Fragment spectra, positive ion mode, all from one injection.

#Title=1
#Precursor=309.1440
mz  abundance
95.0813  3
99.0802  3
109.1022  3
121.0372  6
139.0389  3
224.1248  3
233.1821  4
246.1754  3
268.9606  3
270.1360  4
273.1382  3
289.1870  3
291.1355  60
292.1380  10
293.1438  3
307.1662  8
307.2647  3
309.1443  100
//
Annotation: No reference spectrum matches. Candidate ion formulas, none certain: C15H21N2O5+ (35% of fragment height); C13H26O6P+ (34% of fragment height). If right, neutral C15H20N2O5, [M+H]+. If C15H21N2O5+: fragments: 291.1355 C15H19N2O4+, 139.0389 C7H7O3+, 109.1022 C8H13+, 99.0802 C6H11O+. Elutes at 192 s.

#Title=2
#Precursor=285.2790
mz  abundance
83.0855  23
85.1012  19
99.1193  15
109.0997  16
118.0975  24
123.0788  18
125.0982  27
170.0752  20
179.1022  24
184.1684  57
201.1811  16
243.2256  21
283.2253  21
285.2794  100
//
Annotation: Ion formula probably C18H37O2+. Some main peaks are unassigned, so the spectrum may be mixed. Elutes at 192 s.

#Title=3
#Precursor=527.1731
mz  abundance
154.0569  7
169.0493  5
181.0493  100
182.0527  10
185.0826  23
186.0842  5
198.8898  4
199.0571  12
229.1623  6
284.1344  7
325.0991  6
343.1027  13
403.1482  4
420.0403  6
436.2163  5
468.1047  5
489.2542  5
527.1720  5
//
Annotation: Ion formula probably C24H31O13+. Elutes at 193 s.
Structure candidates for C24H30O13 [M+H]+, most likely first: 0.14 COc1cc(C(=O)OCC2OC(Oc3cc(OC)c(OC)c(OC)c3)C(O)C(O)C2O)cc(OC)c1O; 0.86 not listed
Peak formulas, by exact mass: m/z 527.1720 C24H31O13+ (precursor); m/z 343.1027 C15H19O9+; m/z 181.0493 C9H9O4+; m/z 169.0493 C8H9O4+

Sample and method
Source: Homo sapiens
Instrument: maXis
Preparation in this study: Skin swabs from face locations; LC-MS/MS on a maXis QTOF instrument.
Sample: material: facial skin swab; treatment: Colgate facial cleanser; time: day 14, 0 hours after use
Title: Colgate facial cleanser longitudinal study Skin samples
Keywords: Facial cleanser, skin, temporal
